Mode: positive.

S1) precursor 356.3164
147.1165 | 0.071 (C11H15+); 149.1329 | 0.401 (C11H17+); 150.1345 | 0.086; 153.1288 | 0.169;
156.1398 | 0.076; 157.1225 | 0.060 (C9H17O2+); 163.1493 | 0.180; 167.1458 | 0.113;
181.1566 | 0.064; 184.1703 | 0.058; 205.1960 | 0.774; 206.1992 | 0.110;
213.1625 | 0.045; 223.2052 | 0.478 (C15H27O+); 224.2072 | 0.061; 227.1815 | 0.045;
240.2327 | 1.000 (C15H30NO+); 241.2369 | 0.083; 252.1311 | 0.076; 254.2049 | 0.046;
258.2422 | 0.294 (C15H32NO2+); 259.2435 | 0.046
Annotation?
Ion formula probably C21H42NO3+. This scan alone may not settle the call. Observed at 249 s.

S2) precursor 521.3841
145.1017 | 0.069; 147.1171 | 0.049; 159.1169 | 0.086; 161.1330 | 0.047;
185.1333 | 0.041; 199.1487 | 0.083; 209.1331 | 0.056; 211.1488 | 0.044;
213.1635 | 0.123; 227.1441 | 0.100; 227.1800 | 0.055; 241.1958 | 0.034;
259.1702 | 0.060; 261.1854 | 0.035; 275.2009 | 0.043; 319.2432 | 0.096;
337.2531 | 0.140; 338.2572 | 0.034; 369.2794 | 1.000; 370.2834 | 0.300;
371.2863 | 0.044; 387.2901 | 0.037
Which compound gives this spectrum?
Ion formula probably C31H53O6+. Much of the strong signal is not assigned to this ion. Observed at 249 s.

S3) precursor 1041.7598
337.2536 | 0.070 (C24H33O+); 369.2795 | 1.000 (C25H37O2+); 370.2829 | 0.279; 371.2863 | 0.034;
387.2902 | 0.173 (C25H39O3+); 388.2934 | 0.045; 485.3636 | 0.059 (C31H49O4+)
Identity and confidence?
Ion formula probably C62H105O12+. This ion alone may not settle the call. Observed at 252 s.

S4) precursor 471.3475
145.1013 | 0.118 (C11H13+); 147.1173 | 0.074 (C11H15+); 157.1014 | 0.051 (C12H13+); 159.1166 | 0.091 (C12H15+);
171.1160 | 0.050 (C13H15+); 185.1330 | 0.075 (C14H17+); 199.1491 | 0.097; 211.1497 | 0.044;
213.1636 | 0.107 (C16H21+); 227.1432 | 0.064 (C16H19O+); 227.1796 | 0.083 (C17H23+); 239.1798 | 0.047 (C18H23+);
245.1539 | 0.097 (C16H21O2+); 247.1694 | 0.123 (C16H23O2+); 254.2032 | 0.090; 255.2102 | 0.051 (C19H27+);
259.1696 | 0.059 (C17H23O2+); 261.1855 | 0.044 (C17H25O2+); 273.1859 | 0.068; 337.2523 | 0.062 (C24H33O+);
355.2638 | 1.000 (C24H35O2+); 356.2675 | 0.279
What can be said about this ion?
Tentatively CCCCCC(=O)OC1CCC2(C)C(C1)CC(O)C1C2CC(O)C2(C)C(C(C)CCC(=O)O)CCC12 or a related isomer (C30H50O6, [M+H-2H2O]+). Observed at 253 s.
Possible structures for C30H50O6 [M+H-2H2O]+ (probability): CCCCCC(=O)OC1CCC2(C)C(C1)CC(O)C1C2CC(O)C2(C)C(C(C)CCC(=O)O)CCC12: 6% | CCC(C)(C)C(=O)OC1CCC2(C)C(C1)CC(O)C1C2CC(O)C2(C)C(C(C)CCC(=O)O)CCC12: 6% | none of these: 88%

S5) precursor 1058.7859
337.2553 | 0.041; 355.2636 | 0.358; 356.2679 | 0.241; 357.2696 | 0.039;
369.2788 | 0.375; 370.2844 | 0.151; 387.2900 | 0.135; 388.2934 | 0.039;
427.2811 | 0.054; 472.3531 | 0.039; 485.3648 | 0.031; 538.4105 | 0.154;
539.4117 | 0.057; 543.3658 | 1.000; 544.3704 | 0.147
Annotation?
Ion formula probably C62H108NO12+. This ion alone may not settle the call. Much of the strong signal is not assigned to this ion. Observed at 254 s.

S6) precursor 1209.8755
337.2530 | 0.040; 355.2635 | 1.000 (C24H35O2+); 356.2668 | 0.264; 357.2707 | 0.035;
471.3471 | 0.165 (C30H47O4+); 472.3517 | 0.060
Best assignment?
Likely formula C36H60O7 ([2M+H]+, ion C72H121O14+). This ion alone may not settle the call. Observed at 256 s.

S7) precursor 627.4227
247.2418 | 0.016; 265.2534 | 0.027 (C18H33O+); 297.2805 | 0.047; 323.2184 | 0.059 (C17H32NaO4+);
324.2236 | 0.085; 325.2267 | 0.016; 325.2719 | 0.015; 355.2624 | 0.026 (C24H35O2+);
356.2705 | 0.032; 357.2695 | 0.046; 395.2558 | 0.436 (C24H36NaO3+); 396.2600 | 0.102;
397.2617 | 0.014; 447.2397 | 0.014; 511.3395 | 0.453 (C30H48NaO5+); 512.3428 | 0.159;
513.3421 | 0.025; 624.0359 | 0.030; 627.4224 | 1.000 (C36H60NaO7+ precursor)
What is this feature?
Likely formula C36H60O7 ([M+Na]+, ion C36H60NaO7+). Observed at 259 s.

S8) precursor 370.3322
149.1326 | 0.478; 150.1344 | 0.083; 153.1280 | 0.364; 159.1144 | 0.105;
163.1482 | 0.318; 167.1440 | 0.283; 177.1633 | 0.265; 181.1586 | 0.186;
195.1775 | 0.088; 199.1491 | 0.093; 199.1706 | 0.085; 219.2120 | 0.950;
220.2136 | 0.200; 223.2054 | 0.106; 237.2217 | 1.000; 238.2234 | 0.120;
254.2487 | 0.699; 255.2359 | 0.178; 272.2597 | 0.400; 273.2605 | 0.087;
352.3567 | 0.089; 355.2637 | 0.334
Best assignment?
Ion formula C22H44NO3+; adduct and structure open. Observed at 261 s.

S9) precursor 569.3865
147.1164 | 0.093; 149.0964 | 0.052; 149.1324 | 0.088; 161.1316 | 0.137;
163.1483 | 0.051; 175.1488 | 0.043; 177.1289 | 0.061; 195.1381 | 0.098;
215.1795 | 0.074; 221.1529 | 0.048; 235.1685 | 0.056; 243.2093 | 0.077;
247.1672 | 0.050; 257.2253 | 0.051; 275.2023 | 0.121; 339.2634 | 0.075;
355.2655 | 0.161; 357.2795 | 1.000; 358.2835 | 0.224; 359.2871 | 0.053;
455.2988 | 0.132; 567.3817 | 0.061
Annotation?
Low-mass fragments fit 163.1483 C12H19+, 161.1316 C12H17+, 149.1324 C11H17+, 149.0964 C10H13O+, 147.1164 C11H15+. Observed at 262 s.

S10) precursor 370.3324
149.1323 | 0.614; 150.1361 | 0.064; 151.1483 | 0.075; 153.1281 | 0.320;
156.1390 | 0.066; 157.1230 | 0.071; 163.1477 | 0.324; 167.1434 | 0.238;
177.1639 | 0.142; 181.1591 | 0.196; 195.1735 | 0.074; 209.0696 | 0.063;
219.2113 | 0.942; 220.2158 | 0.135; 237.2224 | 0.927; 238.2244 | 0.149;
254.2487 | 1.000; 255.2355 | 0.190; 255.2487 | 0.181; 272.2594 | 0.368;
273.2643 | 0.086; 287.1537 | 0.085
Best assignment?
Ion formula C22H44NO3+; adduct and structure open. This scan alone may not settle the call. Observed at 270 s.

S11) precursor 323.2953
147.1167 | 1.000 (C11H15+); 149.1328 | 0.550 (C11H17+); 151.1118 | 0.311 (C10H15O+); 151.1481 | 0.107 (C11H19+);
161.1317 | 0.732 (C12H17+); 162.1362 | 0.102; 163.1485 | 0.465 (C12H19+); 165.1274 | 0.295 (C11H17O+);
165.1655 | 0.099; 175.1486 | 0.463 (C13H19+); 179.1441 | 0.228; 179.1815 | 0.099;
181.1553 | 0.096; 189.1633 | 0.329; 193.1609 | 0.169; 203.1801 | 0.121;
207.1740 | 0.092 (C14H23O+); 219.2104 | 0.182 (C16H27+); 221.2280 | 0.105; 245.2263 | 0.755 (C18H29+);
263.2370 | 0.490 (C18H31O+); 264.2383 | 0.120
Which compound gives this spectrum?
A weak lead: FA 18:2 ester of isopropanol, C21H38O2, [M+H]+. Observed at 272 s.

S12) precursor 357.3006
149.1326 | 0.660 (C11H17+); 150.1349 | 0.076; 153.1277 | 0.347 (C10H17O+); 154.1287 | 0.039;
157.1230 | 0.034; 157.1616 | 0.034; 163.1481 | 0.272 (C12H19+); 164.1512 | 0.037;
167.1429 | 0.216 (C11H19O+); 171.1378 | 0.064 (C10H19O2+); 177.1629 | 0.047 (C13H21+); 181.1574 | 0.069 (C12H21O+);
181.1959 | 0.040; 185.1549 | 0.041; 205.1957 | 1.000; 206.2004 | 0.134;
223.2060 | 0.714 (C15H27O+); 224.2094 | 0.151; 240.2349 | 0.089; 241.2164 | 0.144 (C15H29O2+);
354.4090 | 0.068; 355.4149 | 0.101
Identity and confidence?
Ion formula C21H41O4+; adduct and structure open. Observed at 275 s.

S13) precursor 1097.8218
245.1540 | 0.035; 337.2526 | 0.111 (C24H33O+); 338.2570 | 0.031; 355.2636 | 0.105 (C24H35O2+);
397.3105 | 1.000 (C27H41O2+); 398.3135 | 0.292; 399.3170 | 0.037; 415.3213 | 0.217 (C27H43O3+);
416.3246 | 0.061; 513.3946 | 0.081 (C33H53O4+)
Annotation?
Likely formula C33H56O6 ([2M+H]+, ion C66H113O12+). This ion alone may not settle the call. Observed at 282 s.

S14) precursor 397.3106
145.1015 | 0.455 (C11H13+); 147.1170 | 0.664 (C11H15+); 149.1328 | 0.276 (C11H17+); 159.1174 | 0.547 (C12H15+);
161.1325 | 0.520 (C12H17+); 175.1486 | 0.325 (C13H19+); 185.1324 | 0.296 (C14H17+); 199.1483 | 0.335 (C15H19+);
211.1474 | 0.322 (C16H19+); 213.1647 | 0.505; 227.1440 | 0.215; 227.1793 | 0.202 (C17H23+);
241.1943 | 0.222 (C18H25+); 245.1538 | 0.454 (C16H21O2+); 245.2269 | 0.427 (C18H29+); 263.2374 | 0.481 (C18H31O+);
280.2648 | 0.322; 319.2437 | 0.206; 337.2521 | 0.261 (C24H33O+); 355.2632 | 1.000 (C24H35O2+);
356.2668 | 0.242; 397.3101 | 0.637 (C27H41O2+ precursor)
What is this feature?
Ion formula probably C27H41O2+. Observed at 283 s.

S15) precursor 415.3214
145.1015 | 0.363 (C11H13+); 147.1170 | 0.210 (C11H15+); 157.1026 | 0.150; 159.1167 | 0.396 (C12H15+);
161.1331 | 0.303 (C12H17+); 173.1331 | 0.184 (C13H17+); 185.1328 | 0.386 (C14H17+); 199.1475 | 0.437 (C15H19+);
209.1328 | 0.263 (C16H17+); 211.1468 | 0.145 (C16H19+); 213.1641 | 0.498 (C16H21+); 227.1438 | 0.416;
227.1791 | 0.276 (C17H23+); 245.1545 | 1.000; 254.2033 | 0.162 (C19H26+•); 319.2437 | 0.234;
337.2504 | 0.505 (C24H33O+); 338.2545 | 0.173; 355.2637 | 0.938 (C24H35O2+); 356.2656 | 0.272;
397.3104 | 0.814 (C27H41O2+); 398.3148 | 0.262
Identity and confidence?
Ion formula C27H43O3+; adduct and structure open. Observed at 283 s.

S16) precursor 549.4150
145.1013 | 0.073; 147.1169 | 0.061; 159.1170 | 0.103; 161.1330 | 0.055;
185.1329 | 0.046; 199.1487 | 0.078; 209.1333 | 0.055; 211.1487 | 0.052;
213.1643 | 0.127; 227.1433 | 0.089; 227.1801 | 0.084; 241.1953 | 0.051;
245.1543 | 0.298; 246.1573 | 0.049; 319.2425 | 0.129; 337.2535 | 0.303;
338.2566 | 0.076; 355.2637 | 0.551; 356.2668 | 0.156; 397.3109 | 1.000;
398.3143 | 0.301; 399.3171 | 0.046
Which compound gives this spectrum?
Likely formula C33H56O6 ([M+H]+, ion C33H57O6+). Much of the strong signal is not assigned to this ion. Observed at 284 s.

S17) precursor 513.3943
145.1011 | 0.215 (C11H13+); 147.1171 | 0.110 (C11H15+); 159.1166 | 0.170 (C12H15+); 173.1334 | 0.100;
185.1316 | 0.142 (C14H17+); 199.1491 | 0.204; 209.1316 | 0.147 (C16H17+); 211.1487 | 0.135 (C16H19+);
213.1649 | 0.196; 227.1431 | 0.212 (C16H19O+); 227.1803 | 0.193; 241.1948 | 0.136 (C18H25+);
245.1543 | 0.546 (C16H21O2+); 246.1566 | 0.105; 261.1862 | 0.093; 319.2426 | 0.249;
337.2528 | 0.412 (C24H33O+); 338.2564 | 0.120; 355.2636 | 1.000 (C24H35O2+); 356.2685 | 0.284;
397.3113 | 0.922; 398.3142 | 0.344
Annotation?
Tentatively CCCCCCCCC(=O)OC1CCC2(C)C(C1)CC(O)C1C2CC(O)C2(C)C(C(C)CCC(=O)O)CCC12 or a related isomer (C33H56O6, [M+H-2H2O]+). Observed at 287 s.
Possible structures for C33H56O6 [M+H-2H2O]+ (probability): CCCCCCCCC(=O)OC1CCC2(C)C(C1)CC(O)C1C2CC(O)C2(C)C(C(C)CCC(=O)O)CCC12: 19% | CCC(C)C(=O)OC1CCC2(C)C(C1)CC(O)C1C2CC(O)C2(C)C(C(C)CCC(=O)OC(C)(C)C)CCC12: 3% | none of these: 78%

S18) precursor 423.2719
149.1318 | 0.022 (C11H17+); 181.0800 | 0.016; 253.1417 | 0.335 (C12H22NaO4+); 254.1462 | 0.086;
307.1884 | 0.479 (C16H28NaO4+); 308.1909 | 0.077; 310.2798 | 0.016; 423.2728 | 1.000 (C22H40NaO6+ precursor)
Annotation?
Ion formula probably C22H40NaO6+. Observed at 287 s.

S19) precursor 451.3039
179.1000 | 0.021; 209.0795 | 0.019 (C11H13O4+); 253.1441 | 0.096 (C14H21O4+); 281.1732 | 0.146 (C16H25O4+);
282.1768 | 0.042; 295.1903 | 0.112 (C17H27O4+); 296.1880 | 0.027; 307.2858 | 0.019;
309.2032 | 0.074 (C16H30NaO4+); 335.2201 | 0.172 (C18H32NaO4+); 336.2195 | 0.047; 337.2435 | 0.017;
379.2808 | 0.055 (C21H40NaO4+); 449.3257 | 0.153; 451.3031 | 1.000 (C24H44NaO6+ precursor)
What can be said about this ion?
Ion formula probably C24H44NaO6+. This scan alone may not settle the call. Observed at 289 s.
Possible structures for C24H44O6 [M+Na]+ (probability): Stearolac, CCCCCCCCCCCCCCCCCC(=O)OC(C)C(=O)OC(C)C(=O)O: 17% | Sorbitan monooleate, CCCCCCCCC=CCCCCCCCC(=O)OCC(O)C1OCC(O)C1O: 6% | none of these: 77%

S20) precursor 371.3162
149.1322 | 0.886 (C11H17+); 150.1345 | 0.106; 151.1471 | 0.060 (C11H19+); 153.1270 | 0.358 (C10H17O+);
154.1304 | 0.037; 157.1239 | 0.054; 163.1478 | 0.499 (C12H19+); 164.1513 | 0.069;
167.1431 | 0.185 (C11H19O+); 171.1378 | 0.057 (C10H19O2+); 177.1632 | 0.227 (C13H21+); 181.1596 | 0.233;
185.1530 | 0.061 (C11H21O2+); 195.1754 | 0.100; 199.1695 | 0.046 (C12H23O2+); 219.2113 | 1.000;
220.2156 | 0.210; 237.2219 | 0.878 (C16H29O+); 238.2252 | 0.159; 254.2493 | 0.127;
255.2343 | 0.157; 256.2333 | 0.040
Which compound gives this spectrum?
Ion formula C22H43O4+; adduct and structure open. Likely class: Fatty Acyls. Observed at 295 s.

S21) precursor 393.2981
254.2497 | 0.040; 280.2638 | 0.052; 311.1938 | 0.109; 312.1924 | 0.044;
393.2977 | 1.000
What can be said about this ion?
Ion formula C22H42NaO4+; adduct and structure open. This ion alone may not settle the call. Observed at 295 s.

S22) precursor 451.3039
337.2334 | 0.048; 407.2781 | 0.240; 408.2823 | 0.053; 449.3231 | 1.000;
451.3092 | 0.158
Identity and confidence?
Ion formula probably C24H44NaO6+. This scan alone may not settle the call. Much of the strong signal is not assigned to this ion. Observed at 297 s.

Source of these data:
Mass spectrometer: maXis
Run type: standard
Material: synthetic acyl ester mixture with fatty acid C6:0
Method: LC-MS/MS, maXis Q-ToF, positive mode
Study: Synthetic mixtures of acyl esters
